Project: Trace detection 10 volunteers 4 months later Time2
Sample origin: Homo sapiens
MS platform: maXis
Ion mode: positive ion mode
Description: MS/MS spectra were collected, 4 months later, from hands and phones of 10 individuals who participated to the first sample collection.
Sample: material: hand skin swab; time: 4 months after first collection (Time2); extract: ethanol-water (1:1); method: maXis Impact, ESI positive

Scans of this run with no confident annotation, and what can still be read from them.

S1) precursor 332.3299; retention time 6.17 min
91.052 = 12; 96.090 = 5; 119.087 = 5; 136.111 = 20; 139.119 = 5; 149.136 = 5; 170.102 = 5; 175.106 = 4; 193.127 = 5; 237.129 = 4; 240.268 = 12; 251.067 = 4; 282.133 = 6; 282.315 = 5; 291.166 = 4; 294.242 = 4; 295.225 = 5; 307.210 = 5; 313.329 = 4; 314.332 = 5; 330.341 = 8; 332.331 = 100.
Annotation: Tentative composition C23H42N+.

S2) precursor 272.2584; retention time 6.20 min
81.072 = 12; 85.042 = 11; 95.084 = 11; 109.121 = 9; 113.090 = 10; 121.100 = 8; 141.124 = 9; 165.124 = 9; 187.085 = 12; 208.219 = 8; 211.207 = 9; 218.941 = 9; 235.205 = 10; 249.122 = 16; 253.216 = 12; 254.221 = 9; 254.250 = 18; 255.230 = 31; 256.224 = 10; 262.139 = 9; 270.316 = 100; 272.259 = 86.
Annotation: Tentative composition C16H34NO2+.

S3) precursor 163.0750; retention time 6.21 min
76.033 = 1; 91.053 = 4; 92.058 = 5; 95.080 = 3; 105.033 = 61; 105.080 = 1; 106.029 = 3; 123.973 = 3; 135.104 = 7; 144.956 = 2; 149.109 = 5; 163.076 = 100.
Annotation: Ion C10H11O2+, likely [M+H]+ of C10H10O2; structure open. (p = 0.78).
Possible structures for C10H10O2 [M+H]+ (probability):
  Allyl benzoate, C=CCOC(=O)c1ccccc1 (41%)
  cyclopropyl benzoate, O=C(OC1CC1)c1ccccc1 (10%)
  Benzoylacetone, CC(=O)CC(=O)c1ccccc1 (8%)
  none of these (41%)
Assigned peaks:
  91.053 C7H7+
  105.033 C7H5O+
  163.076 C10H11O2+ precursor

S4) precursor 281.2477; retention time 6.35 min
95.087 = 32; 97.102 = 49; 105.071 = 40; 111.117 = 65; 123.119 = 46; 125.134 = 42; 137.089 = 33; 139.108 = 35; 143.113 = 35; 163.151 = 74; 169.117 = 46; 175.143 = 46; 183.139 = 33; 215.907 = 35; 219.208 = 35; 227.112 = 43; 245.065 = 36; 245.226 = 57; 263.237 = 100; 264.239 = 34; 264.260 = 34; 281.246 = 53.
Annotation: The ion is C18H33O2+. Some main peaks are unassigned, so the spectrum may be mixed.

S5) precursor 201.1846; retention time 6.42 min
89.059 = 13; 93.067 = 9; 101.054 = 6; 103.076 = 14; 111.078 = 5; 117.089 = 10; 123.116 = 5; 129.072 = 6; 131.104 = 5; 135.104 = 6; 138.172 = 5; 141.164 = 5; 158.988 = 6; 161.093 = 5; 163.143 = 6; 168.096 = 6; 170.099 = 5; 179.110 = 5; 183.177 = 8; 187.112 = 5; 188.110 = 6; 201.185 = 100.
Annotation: Tentative composition C12H25O2+.

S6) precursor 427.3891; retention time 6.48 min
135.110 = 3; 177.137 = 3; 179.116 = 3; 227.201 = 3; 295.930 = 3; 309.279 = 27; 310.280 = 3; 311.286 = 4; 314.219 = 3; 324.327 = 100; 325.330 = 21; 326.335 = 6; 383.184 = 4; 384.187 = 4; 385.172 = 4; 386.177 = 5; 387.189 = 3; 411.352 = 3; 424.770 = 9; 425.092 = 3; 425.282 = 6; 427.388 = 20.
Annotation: The ion is C25H51N2O3+. A better scan would help confirm this. (p = 0.91).
Possible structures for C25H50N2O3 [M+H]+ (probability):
  carboxymethyl-dimethyl-[3-(octadecanoylamino)propyl]azanium, CCCCCCCCCCCCCCCCCC(=O)NCCC[N+](C)(C)CC(=O)[O-] (40%)
  CC(C)CCCCCCCCCCCCCCC(=O)NCCC[N+](C)(C)CC(=O)[O-] (4%)
  none of these (56%)
Assigned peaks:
  309.279 C20H37O2+
  324.327 C21H42NO+
  427.388 C25H51N2O3+ precursor

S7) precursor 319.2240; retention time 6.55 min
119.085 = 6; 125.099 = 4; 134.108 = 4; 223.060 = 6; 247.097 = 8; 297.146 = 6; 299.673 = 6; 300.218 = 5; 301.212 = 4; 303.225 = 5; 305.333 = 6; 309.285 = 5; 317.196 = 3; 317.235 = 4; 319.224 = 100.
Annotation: Tentative composition C18H32NaO3+. This ion alone may not settle the call.

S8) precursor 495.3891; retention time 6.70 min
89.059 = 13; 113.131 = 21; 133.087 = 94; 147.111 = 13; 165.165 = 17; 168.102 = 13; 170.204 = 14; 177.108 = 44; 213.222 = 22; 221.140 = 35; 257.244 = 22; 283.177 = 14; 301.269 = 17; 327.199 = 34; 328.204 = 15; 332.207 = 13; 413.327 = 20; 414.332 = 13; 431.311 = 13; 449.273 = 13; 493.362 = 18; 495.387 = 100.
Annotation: Ion C26H55O8+, likely [M+H]+ of C26H54O8; structure open. (p = 0.74).
Possible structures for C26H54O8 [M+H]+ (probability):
  Dodecylheptaglycol, CCCCCCCCCCCCOCCOCCOCCOCCOCCOCCOCCO (38%)
  CCCCCCCCCCCCC(O)COCCOCCOCCOCCOCCOCCO (6%)
  CCCCCCCC(CCCC)OCCOCCOCCOCCOCCOCCOCCO (6%)
  CCCCCCOCCOCCOCCOCCOCCOCCOCCOCCCCCC (3%)
  none of these (47%)
Assigned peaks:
  89.059 C4H9O2+
  113.131 C8H17+
  133.087 C6H13O3+
  165.165 C12H21+
  213.222 C14H29O+
  221.140 C10H21O5+
  257.244 C16H33O2+
  283.177 C12H27O7+
  327.199 C14H31O8+
  413.327 C24H45O5+
  495.387 C26H55O8+ precursor

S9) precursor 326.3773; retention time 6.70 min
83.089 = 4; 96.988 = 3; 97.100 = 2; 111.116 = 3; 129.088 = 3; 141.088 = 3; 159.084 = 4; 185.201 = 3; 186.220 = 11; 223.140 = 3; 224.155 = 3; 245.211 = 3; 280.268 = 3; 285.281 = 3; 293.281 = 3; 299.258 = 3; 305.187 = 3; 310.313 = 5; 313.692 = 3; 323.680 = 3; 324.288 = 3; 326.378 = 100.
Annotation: Tentative composition C22H48N+. A better scan would help confirm this.

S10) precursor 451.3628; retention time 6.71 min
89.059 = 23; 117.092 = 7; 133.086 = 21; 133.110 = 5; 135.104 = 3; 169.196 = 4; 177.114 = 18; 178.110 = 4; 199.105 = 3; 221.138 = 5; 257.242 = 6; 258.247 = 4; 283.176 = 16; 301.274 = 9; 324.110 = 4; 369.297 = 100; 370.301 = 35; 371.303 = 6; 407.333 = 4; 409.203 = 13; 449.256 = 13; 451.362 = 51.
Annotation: Ion C24H51O7+, likely [M+H]+ of C24H50O7; structure open. Class: Organooxygen compounds. (p = 0.77).
Possible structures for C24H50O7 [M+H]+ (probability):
  Hexaethylene glycol monododecyl ether, CCCCCCCCCCCCOCCOCCOCCOCCOCCOCCO (46%)
  none of these (54%)
Assigned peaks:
  117.092 C6H13O2+
  169.196 C12H25+
  283.176 C12H27O7+
  301.274 C18H37O3+
  369.297 C22H41O4+
  451.362 C24H51O7+ precursor

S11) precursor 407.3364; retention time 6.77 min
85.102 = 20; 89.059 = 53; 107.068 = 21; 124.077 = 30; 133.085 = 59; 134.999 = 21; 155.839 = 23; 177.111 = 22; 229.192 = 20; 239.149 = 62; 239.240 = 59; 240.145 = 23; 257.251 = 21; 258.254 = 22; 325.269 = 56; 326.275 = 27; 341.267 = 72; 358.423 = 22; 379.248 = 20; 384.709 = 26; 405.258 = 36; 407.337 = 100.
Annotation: Tentatively Laureth-5, CCCCCCCCCCCCOCCOCCOCCOCCOCCO or a related isomer (C22H46O6, [M+H]+). Some main peaks are unassigned, so the spectrum may be mixed.

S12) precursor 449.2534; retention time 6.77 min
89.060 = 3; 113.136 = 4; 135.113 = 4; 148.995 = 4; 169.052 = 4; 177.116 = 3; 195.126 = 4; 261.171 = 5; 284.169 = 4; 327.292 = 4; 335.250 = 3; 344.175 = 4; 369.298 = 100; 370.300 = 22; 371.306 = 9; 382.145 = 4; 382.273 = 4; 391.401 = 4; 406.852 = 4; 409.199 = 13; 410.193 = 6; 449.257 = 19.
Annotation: Tentative composition C20H42NaO7S+. (p = 0.57).
Possible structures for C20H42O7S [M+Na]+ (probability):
  2-[2-(2-tetradecoxyethoxy)ethoxy]ethyl hydrogen sulfate, CCCCCCCCCCCCCCOCCOCCOCCOS(=O)(=O)O (38%)
  none of these (62%)
Assigned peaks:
  261.171 C13H25O5+
  369.298 C20H42NaO4+
  449.257 C20H42NaO7S+ precursor

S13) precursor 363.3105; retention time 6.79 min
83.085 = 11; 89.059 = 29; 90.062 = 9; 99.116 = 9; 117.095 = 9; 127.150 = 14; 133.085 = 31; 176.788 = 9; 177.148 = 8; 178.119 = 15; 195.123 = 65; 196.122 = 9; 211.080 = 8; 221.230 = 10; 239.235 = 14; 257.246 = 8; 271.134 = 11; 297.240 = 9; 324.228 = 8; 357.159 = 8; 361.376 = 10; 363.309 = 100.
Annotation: Tentatively 3,6,9,12-Tetraoxatetracosan-1-ol, CCCCCCCCCCCCOCCOCCOCCOCCO or a related isomer (C20H42O5, [M+H]+). Class: Organooxygen compounds. (p = 0.62).
Possible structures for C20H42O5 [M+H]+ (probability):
  3,6,9,12-Tetraoxatetracosan-1-ol, CCCCCCCCCCCCOCCOCCOCCOCCO (40%)
  2-[2-[2-[2-(6-methylundecoxy)ethoxy]ethoxy]ethoxy]ethanol, CCCCCC(C)CCCCCOCCOCCOCCOCCO (5%)
  2-[2-[2-[2-(3-methylundecoxy)ethoxy]ethoxy]ethoxy]ethanol, CCCCCCCCC(C)CCOCCOCCOCCOCCO (4%)
  2-[2-[2-[2-(4-methylundecoxy)ethoxy]ethoxy]ethoxy]ethanol, CCCCCCCC(C)CCCOCCOCCOCCOCCO (4%)
  2-[2-[2-[2-(2-methylundecoxy)ethoxy]ethoxy]ethoxy]ethanol, CCCCCCCCCC(C)COCCOCCOCCOCCO (4%)
  none of these (43%)
Assigned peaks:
  83.085 C6H11+
  99.116 C7H15+
  127.150 C9H19+
  177.148 C9H21O3+
  195.123 C8H19O5+
  257.246 C16H33O2+
  297.240 C18H33O3+
  363.309 C20H43O5+ precursor

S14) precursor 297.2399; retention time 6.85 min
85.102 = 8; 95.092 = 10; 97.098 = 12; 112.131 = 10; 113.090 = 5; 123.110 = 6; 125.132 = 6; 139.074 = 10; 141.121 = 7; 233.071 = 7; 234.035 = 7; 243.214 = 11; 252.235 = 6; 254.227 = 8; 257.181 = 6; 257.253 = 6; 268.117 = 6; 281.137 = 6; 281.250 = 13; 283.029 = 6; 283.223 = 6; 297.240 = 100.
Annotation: Tentative composition C18H33O3+. A better scan would help confirm this.

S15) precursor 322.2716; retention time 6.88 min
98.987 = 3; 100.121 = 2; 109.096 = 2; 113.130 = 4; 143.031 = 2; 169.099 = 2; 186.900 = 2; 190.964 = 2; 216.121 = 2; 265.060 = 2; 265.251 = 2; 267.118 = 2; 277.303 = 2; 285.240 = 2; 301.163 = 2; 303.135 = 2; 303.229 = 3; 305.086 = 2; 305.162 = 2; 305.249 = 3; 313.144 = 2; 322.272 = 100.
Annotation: Tentative composition C18H37NNaO2+. This ion alone may not settle the call.

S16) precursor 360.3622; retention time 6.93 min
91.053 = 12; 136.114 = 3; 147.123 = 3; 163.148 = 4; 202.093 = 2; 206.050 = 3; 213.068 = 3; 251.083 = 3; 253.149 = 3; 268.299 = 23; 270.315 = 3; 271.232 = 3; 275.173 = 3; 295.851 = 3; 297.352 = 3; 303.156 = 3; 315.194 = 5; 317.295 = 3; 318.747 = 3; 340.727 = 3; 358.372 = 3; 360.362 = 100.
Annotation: Tentatively Cetalkonium, CCCCCCCCCCCCCCCC[N+](C)(C)Cc1ccccc1 or a related isomer (C25H46N, [M]+).

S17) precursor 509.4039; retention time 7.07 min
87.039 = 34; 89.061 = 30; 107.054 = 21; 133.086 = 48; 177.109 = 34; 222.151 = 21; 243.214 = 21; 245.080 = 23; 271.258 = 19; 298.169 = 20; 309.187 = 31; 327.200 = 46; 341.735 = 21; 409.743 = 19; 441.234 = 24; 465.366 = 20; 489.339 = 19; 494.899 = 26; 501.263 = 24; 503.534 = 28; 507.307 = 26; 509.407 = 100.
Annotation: Tentative composition C27H57O8+. A better scan would help confirm this. Some main peaks are unassigned, so the spectrum may be mixed.

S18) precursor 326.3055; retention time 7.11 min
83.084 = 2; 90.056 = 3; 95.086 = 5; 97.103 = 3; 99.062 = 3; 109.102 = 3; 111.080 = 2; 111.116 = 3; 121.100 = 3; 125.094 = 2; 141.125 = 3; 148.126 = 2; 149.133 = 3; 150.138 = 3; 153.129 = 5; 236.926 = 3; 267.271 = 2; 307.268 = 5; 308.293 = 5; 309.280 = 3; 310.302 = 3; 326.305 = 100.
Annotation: The ion is C20H40NO2+.

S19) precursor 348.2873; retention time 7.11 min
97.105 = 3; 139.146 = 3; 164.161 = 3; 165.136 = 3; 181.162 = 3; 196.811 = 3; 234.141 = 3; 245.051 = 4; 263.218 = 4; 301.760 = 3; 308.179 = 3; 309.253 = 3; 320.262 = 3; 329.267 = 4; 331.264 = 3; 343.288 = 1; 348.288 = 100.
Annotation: Tentative composition C22H38NO2+. A better scan would help confirm this.

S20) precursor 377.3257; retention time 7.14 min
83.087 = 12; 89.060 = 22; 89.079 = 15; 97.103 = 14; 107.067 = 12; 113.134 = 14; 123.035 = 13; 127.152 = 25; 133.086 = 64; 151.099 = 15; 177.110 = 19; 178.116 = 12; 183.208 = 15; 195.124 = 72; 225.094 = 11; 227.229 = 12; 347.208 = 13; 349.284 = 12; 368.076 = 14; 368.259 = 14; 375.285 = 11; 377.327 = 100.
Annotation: Tentative composition C21H45O5+.

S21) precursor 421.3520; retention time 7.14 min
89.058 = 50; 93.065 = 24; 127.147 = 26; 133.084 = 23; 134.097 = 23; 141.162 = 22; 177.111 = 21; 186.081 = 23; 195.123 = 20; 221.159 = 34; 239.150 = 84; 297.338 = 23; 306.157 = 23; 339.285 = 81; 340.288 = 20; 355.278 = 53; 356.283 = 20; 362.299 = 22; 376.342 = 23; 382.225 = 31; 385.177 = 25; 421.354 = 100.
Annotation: Tentative composition C23H49O6+. A better scan would help confirm this.

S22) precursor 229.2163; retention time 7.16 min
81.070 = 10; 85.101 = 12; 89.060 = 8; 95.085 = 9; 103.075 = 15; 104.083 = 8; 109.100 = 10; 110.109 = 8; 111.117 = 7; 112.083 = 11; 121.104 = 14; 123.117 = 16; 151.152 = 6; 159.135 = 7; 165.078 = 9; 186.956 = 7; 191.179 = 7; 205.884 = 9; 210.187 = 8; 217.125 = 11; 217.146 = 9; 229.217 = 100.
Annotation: Tentative composition C14H29O2+.
